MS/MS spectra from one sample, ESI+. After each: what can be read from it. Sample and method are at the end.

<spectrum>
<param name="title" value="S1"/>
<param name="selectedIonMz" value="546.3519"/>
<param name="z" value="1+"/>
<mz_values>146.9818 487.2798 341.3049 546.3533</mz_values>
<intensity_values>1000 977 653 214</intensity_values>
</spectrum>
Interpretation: Probably LPC 18:0, C26H54NO7P, as [M+Na]+. Confidence 0.74. RT 8.7 min.
Assigned peaks: 146.9818 C2H5NaO4P+; 341.3049 C21H41O3+; 487.2798 C23H45NaO7P+ loss of C3H9N; 546.3533 precursor

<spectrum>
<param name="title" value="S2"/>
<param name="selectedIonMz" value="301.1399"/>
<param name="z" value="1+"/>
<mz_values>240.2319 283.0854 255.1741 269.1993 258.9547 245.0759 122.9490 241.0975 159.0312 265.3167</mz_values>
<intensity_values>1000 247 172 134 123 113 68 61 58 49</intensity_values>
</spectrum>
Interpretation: Composition C16H22NaO4+; not identified further. Another ion of the same compound would help confirm this. RT 8.1 min.

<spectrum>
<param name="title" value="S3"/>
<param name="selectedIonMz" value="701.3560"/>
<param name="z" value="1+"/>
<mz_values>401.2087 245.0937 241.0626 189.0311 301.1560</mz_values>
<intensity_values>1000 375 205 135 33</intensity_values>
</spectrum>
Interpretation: Best ion formula, uncertain: C35H59O10P2+. Confidence 0.75. RT 8.6 min.
Assigned peaks: 189.0311 C7H10O4P+; 241.0626 C11H14O4P+; 245.0937 C11H18O4P+; 401.2087 C20H34O6P+

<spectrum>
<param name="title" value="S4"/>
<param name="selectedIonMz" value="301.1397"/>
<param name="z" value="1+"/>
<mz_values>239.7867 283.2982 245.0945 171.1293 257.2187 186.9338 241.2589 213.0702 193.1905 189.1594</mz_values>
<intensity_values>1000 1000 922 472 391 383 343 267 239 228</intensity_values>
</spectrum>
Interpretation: Composition C16H22NaO4+; not identified further. Another ion of the same compound would help confirm this. RT 9.2 min.

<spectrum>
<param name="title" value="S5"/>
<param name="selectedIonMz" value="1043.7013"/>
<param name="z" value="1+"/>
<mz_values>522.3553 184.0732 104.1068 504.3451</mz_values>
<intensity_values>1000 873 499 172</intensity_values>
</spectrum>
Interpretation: Composition C52H105N2O14P2+; not identified further. Class: Glycerophospholipids. Confidence 0.99. RT 7.8 min.
Assigned peaks: 104.1068 C5H14NO+; 184.0732 C5H15NO4P+

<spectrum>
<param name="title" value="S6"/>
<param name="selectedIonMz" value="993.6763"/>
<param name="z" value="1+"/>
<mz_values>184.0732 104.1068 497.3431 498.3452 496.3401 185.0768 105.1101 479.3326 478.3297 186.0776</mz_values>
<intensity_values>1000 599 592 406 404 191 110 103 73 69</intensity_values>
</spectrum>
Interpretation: Composition C48H101N2O14P2+; not identified further. The selected precursor is its M+2 isotope peak. Confidence 0.91. RT 7.5 min.

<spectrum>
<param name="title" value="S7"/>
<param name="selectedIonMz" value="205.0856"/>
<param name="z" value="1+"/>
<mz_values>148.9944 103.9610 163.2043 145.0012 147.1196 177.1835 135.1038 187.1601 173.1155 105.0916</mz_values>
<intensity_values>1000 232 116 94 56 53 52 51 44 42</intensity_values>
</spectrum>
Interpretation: Best ion formula, uncertain: C12H13O3+. A better scan would help confirm this. Much of the strong signal is not assigned to this ion. RT 9.6 min.

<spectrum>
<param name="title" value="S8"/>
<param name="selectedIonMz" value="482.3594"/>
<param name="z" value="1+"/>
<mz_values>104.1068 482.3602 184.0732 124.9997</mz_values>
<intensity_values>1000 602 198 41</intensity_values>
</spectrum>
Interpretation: Probably LPC O-16:0, C24H52NO6P, as [M+H]+. Confidence 0.84. RT 8.3 min.
Assigned peaks: 104.1068 C5H14NO+; 124.9997 C2H6O4P+; 184.0732 C5H15NO4P+; 482.3602 precursor

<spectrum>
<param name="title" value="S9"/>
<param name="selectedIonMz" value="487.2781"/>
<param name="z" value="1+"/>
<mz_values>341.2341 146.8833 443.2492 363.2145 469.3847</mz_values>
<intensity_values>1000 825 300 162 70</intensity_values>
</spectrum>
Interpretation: Best ion formula, uncertain: C23H45NaO7P+. A better scan would help confirm this. RT 9.1 min.

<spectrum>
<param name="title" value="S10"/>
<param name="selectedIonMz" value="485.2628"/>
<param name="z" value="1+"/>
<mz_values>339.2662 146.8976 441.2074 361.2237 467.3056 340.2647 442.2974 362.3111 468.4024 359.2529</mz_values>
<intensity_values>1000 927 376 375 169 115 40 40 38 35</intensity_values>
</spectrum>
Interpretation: Composition C23H43NaO7P+; not identified further. A better scan would help confirm this. RT 7.8 min.

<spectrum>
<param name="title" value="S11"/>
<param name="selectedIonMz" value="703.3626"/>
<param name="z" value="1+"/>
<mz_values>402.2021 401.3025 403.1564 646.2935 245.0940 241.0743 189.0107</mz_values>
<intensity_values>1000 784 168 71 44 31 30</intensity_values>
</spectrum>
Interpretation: Best ion formula, uncertain: C35H59O10P2+. The selected precursor is its M+2 isotope peak. Confidence 0.70. RT 8.5 min.

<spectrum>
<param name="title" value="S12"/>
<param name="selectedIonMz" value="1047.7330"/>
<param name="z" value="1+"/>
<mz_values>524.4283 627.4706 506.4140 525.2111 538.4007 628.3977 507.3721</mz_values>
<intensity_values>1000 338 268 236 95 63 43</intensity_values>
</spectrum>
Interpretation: Composition C52H109N2O14P2+; not identified further. A better scan would help confirm this. Much of the strong signal is not assigned to this ion. RT 9.1 min.

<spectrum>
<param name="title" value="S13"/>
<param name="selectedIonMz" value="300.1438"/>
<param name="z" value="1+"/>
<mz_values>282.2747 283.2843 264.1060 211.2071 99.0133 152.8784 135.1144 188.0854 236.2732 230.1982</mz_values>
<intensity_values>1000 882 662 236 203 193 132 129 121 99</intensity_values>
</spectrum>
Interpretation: Best ion formula, uncertain: C15H18N5O2+. A better scan would help confirm this. Much of the strong signal is not assigned to this ion. RT 8.7 min.

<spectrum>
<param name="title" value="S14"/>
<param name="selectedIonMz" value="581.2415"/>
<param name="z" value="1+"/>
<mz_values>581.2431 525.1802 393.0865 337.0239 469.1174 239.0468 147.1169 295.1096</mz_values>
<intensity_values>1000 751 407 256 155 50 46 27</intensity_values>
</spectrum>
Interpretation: Precursor loses C4H8 to 525.1802. Fragments with one fitting formula: 147.1169 C11H15+. Formula candidates: C29H43O8P2+ (score 0.16, explains 100%). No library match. RT 7.9 min.

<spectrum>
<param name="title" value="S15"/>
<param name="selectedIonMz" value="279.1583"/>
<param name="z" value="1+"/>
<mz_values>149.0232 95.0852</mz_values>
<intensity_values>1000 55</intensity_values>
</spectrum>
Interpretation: Tentatively Dibutyl phthalate, CCCCOC(=O)c1ccccc1C(=O)OCCCC or a related isomer (C16H22O4, [M+H]+). Class: Benzene and substituted derivatives. Confidence 0.52. RT 8.5 min.
Assigned peaks: 95.0852 C7H11+ loss of C9H12O4; 149.0232 C8H5O3+ loss of C8H18O
Chance of each structure for C16H22O4 [M+H]+: Dibutyl phthalate, CCCCOC(=O)c1ccccc1C(=O)OCCCC 52%; Diisobutyl phthalate, CC(C)COC(=O)c1ccccc1C(=O)OCC(C)C 7%; MEHP, CCCCC(CC)COC(=O)c1ccccc1C(=O)O 5%; none of these 36%

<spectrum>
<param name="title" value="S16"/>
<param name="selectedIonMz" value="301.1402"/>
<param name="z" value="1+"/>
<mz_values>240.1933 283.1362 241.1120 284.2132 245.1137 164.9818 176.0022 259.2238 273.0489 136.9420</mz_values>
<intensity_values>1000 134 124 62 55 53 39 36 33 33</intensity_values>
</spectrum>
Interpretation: Composition C16H22NaO4+; not identified further. Another ion of the same compound would help confirm this. RT 9.6 min.

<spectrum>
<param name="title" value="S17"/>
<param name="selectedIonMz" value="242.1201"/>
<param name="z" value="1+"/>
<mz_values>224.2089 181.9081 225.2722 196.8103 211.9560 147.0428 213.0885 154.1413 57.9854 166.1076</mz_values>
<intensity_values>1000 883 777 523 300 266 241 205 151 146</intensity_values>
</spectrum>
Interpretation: Best ion formula, uncertain: C12H20NO2S+. A better scan would help confirm this. Much of the strong signal is not assigned to this ion. RT 9.5 min.

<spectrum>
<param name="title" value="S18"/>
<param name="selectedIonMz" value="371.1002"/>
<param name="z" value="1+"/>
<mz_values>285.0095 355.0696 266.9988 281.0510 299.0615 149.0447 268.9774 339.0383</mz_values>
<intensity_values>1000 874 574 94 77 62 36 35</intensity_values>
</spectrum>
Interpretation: Reads as siloxane background ion. A better scan would help confirm this. Confidence 0.93. RT 7.8 min.

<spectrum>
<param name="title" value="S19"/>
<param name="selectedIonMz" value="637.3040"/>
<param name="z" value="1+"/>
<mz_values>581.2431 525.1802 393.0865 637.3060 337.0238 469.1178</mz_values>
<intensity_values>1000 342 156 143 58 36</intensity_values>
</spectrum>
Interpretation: Best ion formula, uncertain: C33H51O8P2+. Another ion of the same compound would help confirm this. Confidence 0.67. RT 7.8 min.
Assigned peaks: 337.0238 C11H15O8P2+; 393.0865 C15H23O8P2+; 525.1802 C25H35O8P2+ loss of C8H16; 581.2431 C29H43O8P2+ loss of C4H8; 637.3060 precursor

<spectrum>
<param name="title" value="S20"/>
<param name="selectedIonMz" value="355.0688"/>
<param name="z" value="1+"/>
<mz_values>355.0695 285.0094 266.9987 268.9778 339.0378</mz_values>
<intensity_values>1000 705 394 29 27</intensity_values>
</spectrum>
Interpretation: Reads as siloxane background ion. Confidence 0.95. RT 7.9 min.

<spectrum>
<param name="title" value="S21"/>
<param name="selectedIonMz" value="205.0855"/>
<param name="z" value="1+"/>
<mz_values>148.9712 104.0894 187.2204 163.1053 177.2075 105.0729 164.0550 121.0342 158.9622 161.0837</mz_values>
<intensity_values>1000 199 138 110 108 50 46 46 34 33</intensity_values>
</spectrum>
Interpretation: Best ion formula, uncertain: C12H13O3+. A better scan would help confirm this. Much of the strong signal is not assigned to this ion. RT 8.7 min.

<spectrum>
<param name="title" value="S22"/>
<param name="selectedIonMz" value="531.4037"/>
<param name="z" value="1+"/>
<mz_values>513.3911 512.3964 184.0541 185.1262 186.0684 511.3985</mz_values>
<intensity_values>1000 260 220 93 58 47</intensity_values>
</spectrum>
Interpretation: Best ion formula, uncertain: C33H55O5+. A better scan would help confirm this. Confidence 0.69. RT 7.7 min.
Assigned peaks: 513.3911 C33H53O4+ loss of H2O
Chance of each structure for C33H54O5 [M+H]+: vitamin e succinate, Cc1c(C)c2c(c(C)c1OC(=O)CCC(=O)O)CCC(C)(CCCC(C)CCCC(C)CCCC(C)C)O2 21%; none of these 79%

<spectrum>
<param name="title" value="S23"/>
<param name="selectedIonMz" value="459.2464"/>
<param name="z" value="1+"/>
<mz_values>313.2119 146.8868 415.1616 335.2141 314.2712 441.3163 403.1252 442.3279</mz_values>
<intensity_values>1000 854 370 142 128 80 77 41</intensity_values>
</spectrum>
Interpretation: Best ion formula, uncertain: C21H41NaO7P+. A better scan would help confirm this. RT 7.6 min.

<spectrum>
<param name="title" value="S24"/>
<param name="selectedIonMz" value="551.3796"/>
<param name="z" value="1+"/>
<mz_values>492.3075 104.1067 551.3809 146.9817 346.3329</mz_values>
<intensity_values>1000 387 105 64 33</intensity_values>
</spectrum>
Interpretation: Precursor loses C3H9N to 492.3075. Fragments with one fitting formula: 104.1067 C5H14NO+. Formula: undetermined. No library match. RT 7.7 min.

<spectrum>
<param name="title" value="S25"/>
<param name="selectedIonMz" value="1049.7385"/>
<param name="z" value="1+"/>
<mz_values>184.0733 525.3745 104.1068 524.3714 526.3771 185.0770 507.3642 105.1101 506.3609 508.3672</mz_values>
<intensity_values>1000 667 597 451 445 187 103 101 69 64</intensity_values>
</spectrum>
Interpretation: Best ion formula, uncertain: C52H109N2O14P2+. The selected precursor is its M+2 isotope peak. RT 9.1 min.

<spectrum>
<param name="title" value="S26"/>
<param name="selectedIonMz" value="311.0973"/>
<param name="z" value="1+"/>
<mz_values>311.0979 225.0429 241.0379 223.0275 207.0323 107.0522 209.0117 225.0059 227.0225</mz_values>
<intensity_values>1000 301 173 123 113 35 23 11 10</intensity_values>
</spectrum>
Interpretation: Reads as siloxane background ion. Confidence 0.95. RT 8.2 min.

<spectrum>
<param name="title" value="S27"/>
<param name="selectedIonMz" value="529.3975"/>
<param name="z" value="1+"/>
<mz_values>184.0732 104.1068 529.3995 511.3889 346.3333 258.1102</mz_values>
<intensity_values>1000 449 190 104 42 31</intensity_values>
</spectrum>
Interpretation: Precursor loses H2O to 511.3889. Formula candidates: C32H53N2O4+ (score 0.82, explains 85%). If right, neutral C32H52N2O4, [M+H]+. Under C32H53N2O4+: peaks explained: 511.3889 C32H51N2O3+, 104.1068 C5H14NO+. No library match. RT 7.7 min.

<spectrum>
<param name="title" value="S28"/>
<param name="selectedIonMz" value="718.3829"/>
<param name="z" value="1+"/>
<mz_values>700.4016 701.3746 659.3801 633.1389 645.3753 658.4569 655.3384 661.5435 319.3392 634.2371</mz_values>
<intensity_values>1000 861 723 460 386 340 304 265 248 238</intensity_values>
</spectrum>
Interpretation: Best ion formula, uncertain: C35H62NO10P2+. Another ion of the same compound would help confirm this. RT 8.6 min.

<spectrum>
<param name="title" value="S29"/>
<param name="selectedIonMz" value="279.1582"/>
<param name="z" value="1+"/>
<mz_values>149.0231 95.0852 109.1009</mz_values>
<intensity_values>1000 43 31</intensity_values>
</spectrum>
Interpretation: Tentatively Dibutyl phthalate, CCCCOC(=O)c1ccccc1C(=O)OCCCC or a related isomer (C16H22O4, [M+H]+). Class: Benzene and substituted derivatives. Confidence 0.52. RT 7.8 min.
Assigned peaks: 95.0852 C7H11+ loss of C9H12O4; 149.0231 C8H5O3+ loss of C8H18O
Chance of each structure for C16H22O4 [M+H]+: Dibutyl phthalate, CCCCOC(=O)c1ccccc1C(=O)OCCCC 52%; Diisobutyl phthalate, CC(C)COC(=O)c1ccccc1C(=O)OCC(C)C 7%; MEHP, CCCCC(CC)COC(=O)c1ccccc1C(=O)O 5%; none of these 36%

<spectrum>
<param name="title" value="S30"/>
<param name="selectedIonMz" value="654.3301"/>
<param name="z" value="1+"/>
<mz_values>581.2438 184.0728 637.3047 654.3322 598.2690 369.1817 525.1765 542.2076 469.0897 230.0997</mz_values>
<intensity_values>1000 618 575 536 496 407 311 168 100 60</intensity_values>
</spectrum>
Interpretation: Best ion formula, uncertain: C33H54NO8P2+. A better scan would help confirm this. Confidence 0.79. RT 7.9 min.
Assigned peaks: 184.0728 C5H15NO4P+; 369.1817 C19H30O5P+; 542.2076 C25H38NO8P2+ loss of C8H16; 581.2438 C29H43O8P2+ loss of C4H11N; 598.2690 C29H46NO8P2+ loss of C4H8; 637.3047 C33H51O8P2+ loss of NH3; 654.3322 precursor

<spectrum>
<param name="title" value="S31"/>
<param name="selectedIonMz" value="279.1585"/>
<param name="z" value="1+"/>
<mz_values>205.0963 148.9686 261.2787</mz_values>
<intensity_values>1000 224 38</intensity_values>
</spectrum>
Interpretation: Composition C16H23O4+; not identified further. A better scan would help confirm this. Much of the strong signal is not assigned to this ion. RT 8.9 min.

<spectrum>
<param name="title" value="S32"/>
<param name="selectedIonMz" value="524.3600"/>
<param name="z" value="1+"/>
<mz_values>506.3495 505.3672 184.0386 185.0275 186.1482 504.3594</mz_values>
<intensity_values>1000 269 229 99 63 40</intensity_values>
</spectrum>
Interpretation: Composition C26H53NO7P+; not identified further. The selected precursor is its M+2 isotope peak. RT 7.7 min.

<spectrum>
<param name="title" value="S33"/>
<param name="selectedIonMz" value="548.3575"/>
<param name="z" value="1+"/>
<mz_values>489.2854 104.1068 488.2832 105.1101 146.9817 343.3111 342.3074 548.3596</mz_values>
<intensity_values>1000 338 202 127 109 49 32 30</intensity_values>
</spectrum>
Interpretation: Best ion formula, uncertain: C26H54NNaO7P+. The selected precursor is its M+2 isotope peak. RT 9.1 min.

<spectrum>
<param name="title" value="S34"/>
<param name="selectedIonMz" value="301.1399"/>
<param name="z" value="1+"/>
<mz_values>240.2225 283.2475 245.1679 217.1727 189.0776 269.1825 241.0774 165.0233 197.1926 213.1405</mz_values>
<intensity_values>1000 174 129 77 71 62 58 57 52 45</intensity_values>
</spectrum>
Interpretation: Best ion formula, uncertain: C16H22NaO4+. A better scan would help confirm this. RT 8.5 min.

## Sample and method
Mass spectrometer: LTQ Velos ETD
Study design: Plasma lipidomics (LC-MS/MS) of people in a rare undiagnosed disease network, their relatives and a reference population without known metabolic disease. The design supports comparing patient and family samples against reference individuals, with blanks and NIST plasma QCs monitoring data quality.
Method: LC-MS/MS lipidomics positive mode
Run type: pooled QC
Project: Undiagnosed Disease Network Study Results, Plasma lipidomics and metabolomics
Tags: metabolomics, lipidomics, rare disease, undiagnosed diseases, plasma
